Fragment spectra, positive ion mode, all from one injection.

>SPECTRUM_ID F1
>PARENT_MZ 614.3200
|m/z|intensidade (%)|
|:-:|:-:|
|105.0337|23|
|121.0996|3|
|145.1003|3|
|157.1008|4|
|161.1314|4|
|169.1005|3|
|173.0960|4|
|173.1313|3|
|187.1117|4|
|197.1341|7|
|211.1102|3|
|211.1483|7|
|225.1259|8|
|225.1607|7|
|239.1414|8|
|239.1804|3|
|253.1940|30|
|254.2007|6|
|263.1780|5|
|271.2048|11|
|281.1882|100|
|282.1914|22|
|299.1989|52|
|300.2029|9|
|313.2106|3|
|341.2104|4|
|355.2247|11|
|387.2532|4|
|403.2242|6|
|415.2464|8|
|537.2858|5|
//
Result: Formula candidates: C30H48NO12+ (96% of fragment height). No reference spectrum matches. tR 8.6 min.

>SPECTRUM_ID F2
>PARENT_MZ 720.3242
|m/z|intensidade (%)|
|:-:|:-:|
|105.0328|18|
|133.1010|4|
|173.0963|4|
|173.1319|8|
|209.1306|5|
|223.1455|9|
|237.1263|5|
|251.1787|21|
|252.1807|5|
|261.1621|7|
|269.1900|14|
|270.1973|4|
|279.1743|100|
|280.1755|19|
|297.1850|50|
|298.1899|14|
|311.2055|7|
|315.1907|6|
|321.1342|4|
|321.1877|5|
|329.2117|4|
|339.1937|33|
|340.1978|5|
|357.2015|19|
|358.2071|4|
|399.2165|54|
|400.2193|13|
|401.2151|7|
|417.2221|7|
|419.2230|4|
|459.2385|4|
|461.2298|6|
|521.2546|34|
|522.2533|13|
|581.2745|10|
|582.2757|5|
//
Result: Formula candidates: C36H50NO14+ (100% of fragment height). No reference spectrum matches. tR 8.6 min.

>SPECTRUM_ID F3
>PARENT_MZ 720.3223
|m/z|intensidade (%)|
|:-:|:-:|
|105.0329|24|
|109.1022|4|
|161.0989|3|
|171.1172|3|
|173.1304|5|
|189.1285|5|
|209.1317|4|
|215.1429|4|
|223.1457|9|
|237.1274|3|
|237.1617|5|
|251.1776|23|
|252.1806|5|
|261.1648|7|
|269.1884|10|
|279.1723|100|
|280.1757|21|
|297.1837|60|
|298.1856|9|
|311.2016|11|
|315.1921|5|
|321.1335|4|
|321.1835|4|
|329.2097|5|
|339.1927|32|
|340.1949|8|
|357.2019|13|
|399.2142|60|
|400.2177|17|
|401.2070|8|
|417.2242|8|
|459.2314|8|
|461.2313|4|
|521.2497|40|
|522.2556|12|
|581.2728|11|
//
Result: Formula candidates: C36H50NO14+ (100% of fragment height). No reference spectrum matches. tR 8.7 min.

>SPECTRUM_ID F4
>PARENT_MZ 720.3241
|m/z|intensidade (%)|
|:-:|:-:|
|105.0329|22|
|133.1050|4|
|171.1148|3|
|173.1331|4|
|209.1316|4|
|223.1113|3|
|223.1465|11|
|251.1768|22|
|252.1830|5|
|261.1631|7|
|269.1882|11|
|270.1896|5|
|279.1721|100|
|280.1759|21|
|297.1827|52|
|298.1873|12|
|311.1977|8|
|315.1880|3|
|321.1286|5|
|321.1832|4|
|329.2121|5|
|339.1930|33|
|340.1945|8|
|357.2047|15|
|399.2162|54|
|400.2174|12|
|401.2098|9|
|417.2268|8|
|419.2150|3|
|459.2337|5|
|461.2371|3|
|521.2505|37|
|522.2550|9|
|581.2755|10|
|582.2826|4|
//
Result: Formula candidates: C36H50NO14+ (100% of fragment height). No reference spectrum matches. tR 8.7 min.

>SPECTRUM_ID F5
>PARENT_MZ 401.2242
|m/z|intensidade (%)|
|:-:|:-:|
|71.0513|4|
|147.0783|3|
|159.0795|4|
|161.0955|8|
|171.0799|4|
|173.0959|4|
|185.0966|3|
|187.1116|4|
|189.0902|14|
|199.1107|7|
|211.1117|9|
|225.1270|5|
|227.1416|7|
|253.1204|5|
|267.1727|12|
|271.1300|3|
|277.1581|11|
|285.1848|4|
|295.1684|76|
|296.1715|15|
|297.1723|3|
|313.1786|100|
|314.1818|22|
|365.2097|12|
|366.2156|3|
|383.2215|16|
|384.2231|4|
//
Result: Formula candidates: C24H34O3P+ (94% of fragment height). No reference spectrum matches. tR 8.3 min.

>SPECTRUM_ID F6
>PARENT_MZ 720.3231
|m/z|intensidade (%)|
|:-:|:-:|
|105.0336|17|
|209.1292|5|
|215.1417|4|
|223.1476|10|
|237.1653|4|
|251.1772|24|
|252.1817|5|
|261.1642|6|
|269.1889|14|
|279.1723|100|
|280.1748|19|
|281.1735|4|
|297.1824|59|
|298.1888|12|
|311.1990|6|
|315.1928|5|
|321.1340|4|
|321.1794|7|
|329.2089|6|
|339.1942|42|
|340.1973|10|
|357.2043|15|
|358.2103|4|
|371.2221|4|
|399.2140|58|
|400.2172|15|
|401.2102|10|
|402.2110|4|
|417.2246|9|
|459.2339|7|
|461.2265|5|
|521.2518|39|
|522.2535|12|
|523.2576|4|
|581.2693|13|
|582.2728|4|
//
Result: Formula candidates: C36H50NO14+ (100% of fragment height). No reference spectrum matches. tR 8.7 min.

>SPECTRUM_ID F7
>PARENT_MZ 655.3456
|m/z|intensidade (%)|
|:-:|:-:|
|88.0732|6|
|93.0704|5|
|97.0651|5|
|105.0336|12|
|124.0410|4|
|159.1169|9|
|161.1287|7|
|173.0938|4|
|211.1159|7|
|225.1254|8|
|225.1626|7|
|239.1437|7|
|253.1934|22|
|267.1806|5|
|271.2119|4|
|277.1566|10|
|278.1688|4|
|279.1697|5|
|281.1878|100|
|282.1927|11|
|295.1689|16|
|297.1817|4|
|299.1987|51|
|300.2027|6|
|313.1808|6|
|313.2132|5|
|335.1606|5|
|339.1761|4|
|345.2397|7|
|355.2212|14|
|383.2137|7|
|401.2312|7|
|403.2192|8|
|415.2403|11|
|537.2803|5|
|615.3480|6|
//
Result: Best ion formula, uncertain: C37H51O10+. tR 8.4 min.
Assigned peaks: m/z 537.2803 C32H41O7+ (loss of C5H10O3); m/z 401.2312 C24H33O5+; m/z 345.2397 C22H33O3+; m/z 335.1606 C22H23O3+; m/z 313.2132 C21H29O2+; m/z 313.1808 C20H25O3+; m/z 299.1987 C20H27O2+; m/z 297.1817 C20H25O2+; m/z 295.1689 C20H23O2+; m/z 281.1878 C20H25O+; m/z 277.1566 C20H21O+; m/z 267.1806 C12H27O6+; m/z 253.1934 C19H25+; m/z 239.1437 C17H19O+; m/z 225.1626 C17H21+; m/z 225.1254 C16H17O+; m/z 211.1159 C8H19O6+; m/z 173.0938 C12H13O+; m/z 159.1169 C12H15+; m/z 105.0336 C7H5O+; m/z 97.0651 C6H9O+; m/z 93.0704 C7H9+

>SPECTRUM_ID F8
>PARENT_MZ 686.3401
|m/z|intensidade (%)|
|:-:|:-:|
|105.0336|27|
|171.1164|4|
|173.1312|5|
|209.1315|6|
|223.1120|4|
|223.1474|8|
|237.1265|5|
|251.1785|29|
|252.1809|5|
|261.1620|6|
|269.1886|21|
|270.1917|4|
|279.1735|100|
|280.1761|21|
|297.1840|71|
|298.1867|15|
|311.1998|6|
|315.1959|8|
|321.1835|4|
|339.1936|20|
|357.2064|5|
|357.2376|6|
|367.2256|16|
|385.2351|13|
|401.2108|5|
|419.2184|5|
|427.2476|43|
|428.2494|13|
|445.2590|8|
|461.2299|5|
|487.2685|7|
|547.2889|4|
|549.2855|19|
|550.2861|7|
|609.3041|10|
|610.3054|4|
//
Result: Formula candidates: C33H52NO14+ (100% of fragment height). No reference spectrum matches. tR 8.4 min.

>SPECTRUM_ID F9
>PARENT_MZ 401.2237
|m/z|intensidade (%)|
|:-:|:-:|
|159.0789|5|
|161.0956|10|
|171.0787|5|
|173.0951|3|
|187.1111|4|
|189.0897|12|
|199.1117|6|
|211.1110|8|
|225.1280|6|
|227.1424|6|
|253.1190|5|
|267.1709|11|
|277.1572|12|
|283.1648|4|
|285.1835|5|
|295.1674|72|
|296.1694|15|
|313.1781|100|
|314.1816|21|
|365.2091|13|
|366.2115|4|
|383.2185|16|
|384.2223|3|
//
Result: Formula candidates: C24H34O3P+ (92% of fragment height). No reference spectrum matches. tR 8.9 min.

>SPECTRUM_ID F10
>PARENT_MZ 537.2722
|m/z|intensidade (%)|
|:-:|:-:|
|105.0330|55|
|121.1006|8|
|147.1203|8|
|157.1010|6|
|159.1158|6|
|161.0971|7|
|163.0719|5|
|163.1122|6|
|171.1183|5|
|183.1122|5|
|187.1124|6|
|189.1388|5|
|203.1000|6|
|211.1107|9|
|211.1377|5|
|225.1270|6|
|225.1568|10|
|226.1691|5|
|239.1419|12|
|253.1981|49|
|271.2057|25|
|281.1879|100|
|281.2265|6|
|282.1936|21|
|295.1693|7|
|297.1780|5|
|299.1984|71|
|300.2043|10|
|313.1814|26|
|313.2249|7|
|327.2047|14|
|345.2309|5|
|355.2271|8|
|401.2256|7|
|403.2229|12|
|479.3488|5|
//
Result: Formula candidates: C32H38N2NaO4+ (97% of fragment height). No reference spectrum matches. tR 8.6 min.

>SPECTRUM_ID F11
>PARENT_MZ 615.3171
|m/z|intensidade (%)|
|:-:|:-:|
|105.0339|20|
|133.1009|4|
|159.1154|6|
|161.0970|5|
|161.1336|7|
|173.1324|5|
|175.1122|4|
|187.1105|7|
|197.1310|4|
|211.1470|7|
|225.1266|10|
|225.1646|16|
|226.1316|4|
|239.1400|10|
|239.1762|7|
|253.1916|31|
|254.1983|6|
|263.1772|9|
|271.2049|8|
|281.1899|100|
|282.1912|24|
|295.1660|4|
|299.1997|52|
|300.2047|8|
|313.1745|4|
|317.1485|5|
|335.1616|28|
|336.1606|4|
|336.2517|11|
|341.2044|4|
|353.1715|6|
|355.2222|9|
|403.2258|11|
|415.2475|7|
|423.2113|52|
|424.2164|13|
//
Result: Best ion formula, uncertain: C34H47O10+. tR 8.3 min.
Assigned peaks: m/z 423.2113 C26H31O5+ (loss of C8H16O5); m/z 415.2475 C25H35O5+; m/z 403.2258 C27H31O3+; m/z 355.2222 C23H31O3+; m/z 353.1715 C22H25O4+; m/z 335.1616 C22H23O3+; m/z 299.1997 C20H27O2+; m/z 295.1660 C20H23O2+; m/z 281.1899 C20H25O+; m/z 271.2049 C19H27O+; m/z 263.1772 C20H23+; m/z 253.1916 C19H25+; m/z 239.1762 C18H23+; m/z 239.1400 C17H19O+; m/z 225.1646 C17H21+; m/z 225.1266 C16H17O+; m/z 211.1470 C16H19+; m/z 187.1105 C13H15O+; m/z 175.1122 C12H15O+; m/z 173.1324 C13H17+; m/z 161.1336 C12H17+; m/z 161.0970 C11H13O+; m/z 159.1154 C12H15+; m/z 105.0339 C7H5O+

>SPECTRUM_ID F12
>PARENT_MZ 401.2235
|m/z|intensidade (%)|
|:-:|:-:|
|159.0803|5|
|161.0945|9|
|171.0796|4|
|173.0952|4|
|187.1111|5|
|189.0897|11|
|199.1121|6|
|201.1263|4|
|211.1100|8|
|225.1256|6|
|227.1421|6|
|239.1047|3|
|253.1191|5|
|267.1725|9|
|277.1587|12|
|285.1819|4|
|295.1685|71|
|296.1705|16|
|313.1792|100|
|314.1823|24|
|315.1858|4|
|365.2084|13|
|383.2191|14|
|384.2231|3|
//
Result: Formula candidates: C24H34O3P+ (95% of fragment height). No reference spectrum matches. tR 8.8 min.

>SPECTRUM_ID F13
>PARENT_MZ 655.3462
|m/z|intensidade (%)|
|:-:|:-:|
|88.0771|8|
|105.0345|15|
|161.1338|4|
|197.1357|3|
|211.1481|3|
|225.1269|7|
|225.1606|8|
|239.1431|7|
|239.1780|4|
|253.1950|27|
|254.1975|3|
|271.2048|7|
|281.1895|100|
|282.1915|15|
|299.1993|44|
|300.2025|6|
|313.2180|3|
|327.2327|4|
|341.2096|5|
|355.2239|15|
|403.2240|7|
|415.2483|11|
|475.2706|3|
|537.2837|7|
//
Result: Best ion formula, uncertain: C37H51O10+. tR 8.5 min.
Assigned peaks: m/z 537.2837 C32H41O7+ (loss of C5H10O3); m/z 403.2240 C27H31O3+; m/z 355.2239 C23H31O3+; m/z 341.2096 C22H29O3+; m/z 299.1993 C20H27O2+; m/z 281.1895 C20H25O+; m/z 271.2048 C19H27O+; m/z 253.1950 C19H25+; m/z 239.1431 C17H19O+; m/z 225.1269 C16H17O+; m/z 105.0345 C7H5O+

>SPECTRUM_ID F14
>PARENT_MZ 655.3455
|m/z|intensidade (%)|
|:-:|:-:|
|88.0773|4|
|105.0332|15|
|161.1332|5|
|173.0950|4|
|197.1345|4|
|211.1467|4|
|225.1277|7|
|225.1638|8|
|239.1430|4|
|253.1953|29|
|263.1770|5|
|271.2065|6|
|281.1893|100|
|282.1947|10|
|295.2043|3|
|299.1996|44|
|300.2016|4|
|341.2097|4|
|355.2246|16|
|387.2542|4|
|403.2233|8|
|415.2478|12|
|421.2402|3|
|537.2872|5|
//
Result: Best ion formula, uncertain: C37H51O10+. tR 8.5 min.
Assigned peaks: m/z 537.2872 C32H41O7+ (loss of C5H10O3); m/z 415.2478 C25H35O5+; m/z 403.2233 C27H31O3+; m/z 355.2246 C23H31O3+; m/z 341.2097 C22H29O3+; m/z 299.1996 C20H27O2+; m/z 281.1893 C20H25O+; m/z 271.2065 C19H27O+; m/z 263.1770 C20H23+; m/z 253.1953 C19H25+; m/z 239.1430 C17H19O+; m/z 225.1638 C17H21+; m/z 225.1277 C16H17O+; m/z 161.1332 C12H17+; m/z 105.0332 C7H5O+

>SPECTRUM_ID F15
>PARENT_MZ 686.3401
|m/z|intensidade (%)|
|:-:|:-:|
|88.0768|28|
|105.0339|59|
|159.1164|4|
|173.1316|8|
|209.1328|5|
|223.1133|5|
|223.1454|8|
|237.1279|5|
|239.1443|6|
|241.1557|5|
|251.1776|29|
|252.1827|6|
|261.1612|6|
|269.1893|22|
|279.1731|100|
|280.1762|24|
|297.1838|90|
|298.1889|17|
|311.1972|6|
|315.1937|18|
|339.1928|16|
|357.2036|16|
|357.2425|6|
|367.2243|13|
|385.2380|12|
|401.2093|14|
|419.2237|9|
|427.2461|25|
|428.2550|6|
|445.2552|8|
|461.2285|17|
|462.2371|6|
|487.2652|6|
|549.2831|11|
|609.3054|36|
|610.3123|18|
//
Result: Fragments with one fitting formula: 88.0768 C4H10NO+. Formula candidates: C33H52NO14+ (96% of fragment height). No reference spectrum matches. tR 8.4 min.

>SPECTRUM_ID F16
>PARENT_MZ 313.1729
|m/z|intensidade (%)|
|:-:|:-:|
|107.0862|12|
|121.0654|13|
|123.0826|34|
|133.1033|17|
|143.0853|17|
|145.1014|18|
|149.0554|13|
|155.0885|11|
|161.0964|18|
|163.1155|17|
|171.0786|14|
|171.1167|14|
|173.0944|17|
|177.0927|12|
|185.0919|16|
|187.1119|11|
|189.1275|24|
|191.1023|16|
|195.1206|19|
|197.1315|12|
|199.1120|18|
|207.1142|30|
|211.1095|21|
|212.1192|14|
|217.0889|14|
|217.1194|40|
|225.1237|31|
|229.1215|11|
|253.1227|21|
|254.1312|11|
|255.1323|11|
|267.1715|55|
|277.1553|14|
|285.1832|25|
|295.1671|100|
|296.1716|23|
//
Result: Fragments with one fitting formula: 107.0862 C8H11+. No confident formula. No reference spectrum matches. tR 8.8 min.

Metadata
Source given for the study: eudicotyledons
Acquired on: Maxis II q-TOF
Preparation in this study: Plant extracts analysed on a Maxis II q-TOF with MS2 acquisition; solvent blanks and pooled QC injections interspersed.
Material: stem
Title: Various plant parts
Repository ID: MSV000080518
